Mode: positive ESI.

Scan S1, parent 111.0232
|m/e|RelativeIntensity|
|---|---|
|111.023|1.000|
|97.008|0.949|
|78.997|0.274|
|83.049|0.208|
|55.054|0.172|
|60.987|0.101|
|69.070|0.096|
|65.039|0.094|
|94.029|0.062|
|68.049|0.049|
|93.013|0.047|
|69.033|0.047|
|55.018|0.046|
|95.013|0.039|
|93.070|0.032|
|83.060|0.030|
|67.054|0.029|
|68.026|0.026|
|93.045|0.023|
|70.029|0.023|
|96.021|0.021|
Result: Not annotated. The spectrum may be mixed. RT 846 s. Collision energy 60.

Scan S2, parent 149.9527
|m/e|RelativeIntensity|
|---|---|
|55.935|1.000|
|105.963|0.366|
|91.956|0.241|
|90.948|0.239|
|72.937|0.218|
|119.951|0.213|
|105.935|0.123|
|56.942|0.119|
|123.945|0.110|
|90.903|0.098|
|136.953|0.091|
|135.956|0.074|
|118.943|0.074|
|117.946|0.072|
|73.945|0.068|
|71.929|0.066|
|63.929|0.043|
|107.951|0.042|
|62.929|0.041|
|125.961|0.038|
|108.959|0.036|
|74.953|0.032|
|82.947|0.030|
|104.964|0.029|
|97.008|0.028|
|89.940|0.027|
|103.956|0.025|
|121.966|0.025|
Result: Likely inorganic or metal-containing ion. (p = 0.80) The spectrum may be mixed. RT 847 s. Collision energy 60.

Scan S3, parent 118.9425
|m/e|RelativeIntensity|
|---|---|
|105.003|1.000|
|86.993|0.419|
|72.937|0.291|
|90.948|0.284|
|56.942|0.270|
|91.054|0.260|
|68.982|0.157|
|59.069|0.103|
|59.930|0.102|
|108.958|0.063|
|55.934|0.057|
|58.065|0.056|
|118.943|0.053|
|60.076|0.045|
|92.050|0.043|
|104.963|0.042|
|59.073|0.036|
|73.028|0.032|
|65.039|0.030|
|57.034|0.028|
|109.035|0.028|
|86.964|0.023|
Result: Probably not a sample metabolite as such: iron adduct ion, FeCH3O3+. (p = 0.97) The spectrum may be mixed. RT 848 s. Collision energy 60.

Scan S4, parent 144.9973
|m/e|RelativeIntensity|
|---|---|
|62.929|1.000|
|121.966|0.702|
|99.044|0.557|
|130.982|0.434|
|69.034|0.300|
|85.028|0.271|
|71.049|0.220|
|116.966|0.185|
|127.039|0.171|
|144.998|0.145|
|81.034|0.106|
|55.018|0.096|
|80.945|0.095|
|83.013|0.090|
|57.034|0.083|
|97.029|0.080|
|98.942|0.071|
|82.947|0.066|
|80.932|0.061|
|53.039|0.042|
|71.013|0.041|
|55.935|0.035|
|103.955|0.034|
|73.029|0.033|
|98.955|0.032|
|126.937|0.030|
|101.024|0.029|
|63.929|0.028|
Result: Likely inorganic or metal-containing ion. A better scan would help confirm this. (p = 0.78) The spectrum may be mixed. RT 849 s. Collision energy 60.

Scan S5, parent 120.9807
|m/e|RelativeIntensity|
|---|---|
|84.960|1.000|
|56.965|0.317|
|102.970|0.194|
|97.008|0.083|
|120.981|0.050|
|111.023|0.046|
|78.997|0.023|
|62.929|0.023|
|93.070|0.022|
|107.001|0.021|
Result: Probably not a sample metabolite as such: calcium adduct ion, CaCH5O4+. (p = 0.56) The spectrum may be mixed. RT 850 s. Collision energy 60.

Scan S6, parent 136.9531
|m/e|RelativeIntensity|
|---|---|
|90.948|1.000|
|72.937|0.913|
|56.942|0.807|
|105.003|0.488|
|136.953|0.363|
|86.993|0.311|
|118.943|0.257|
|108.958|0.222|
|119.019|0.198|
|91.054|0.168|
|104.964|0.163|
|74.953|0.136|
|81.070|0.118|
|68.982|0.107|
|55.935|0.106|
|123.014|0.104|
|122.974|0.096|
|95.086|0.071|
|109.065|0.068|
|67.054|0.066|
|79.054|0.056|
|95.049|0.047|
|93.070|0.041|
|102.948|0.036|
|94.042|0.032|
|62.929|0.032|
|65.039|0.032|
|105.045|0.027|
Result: Likely inorganic or metal-containing ion. (p = 0.80) The spectrum may be mixed. RT 850 s. Collision energy 60.

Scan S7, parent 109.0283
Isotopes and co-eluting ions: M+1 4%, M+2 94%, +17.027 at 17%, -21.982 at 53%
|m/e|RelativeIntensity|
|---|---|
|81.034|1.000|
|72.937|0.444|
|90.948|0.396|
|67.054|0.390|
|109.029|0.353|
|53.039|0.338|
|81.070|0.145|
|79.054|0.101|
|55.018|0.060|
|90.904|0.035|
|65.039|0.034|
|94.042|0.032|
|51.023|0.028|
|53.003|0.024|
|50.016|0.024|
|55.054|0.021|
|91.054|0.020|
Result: Ion formula C6H5O2+; adduct and structure open. RT 855 s. Collision energy 60.

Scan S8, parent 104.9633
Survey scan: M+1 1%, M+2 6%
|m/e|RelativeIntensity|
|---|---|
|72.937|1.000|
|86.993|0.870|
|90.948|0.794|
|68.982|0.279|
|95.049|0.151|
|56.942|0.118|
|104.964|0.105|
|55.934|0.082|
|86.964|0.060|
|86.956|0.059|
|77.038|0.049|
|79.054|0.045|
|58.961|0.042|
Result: Likely inorganic or metal-containing ion. (p = 0.80). RT 855 s. Collision energy 60.

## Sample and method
Instrument: Thermo Q Exactive Orbitrap
Sample: run type: pooled QC; method: positive mode, data-dependent top5 MS2; material: Plant; chromatography: Reversed phase; ACQUITY UPLC BEH C18 (100 x 2.1mm,1.7um)
Project: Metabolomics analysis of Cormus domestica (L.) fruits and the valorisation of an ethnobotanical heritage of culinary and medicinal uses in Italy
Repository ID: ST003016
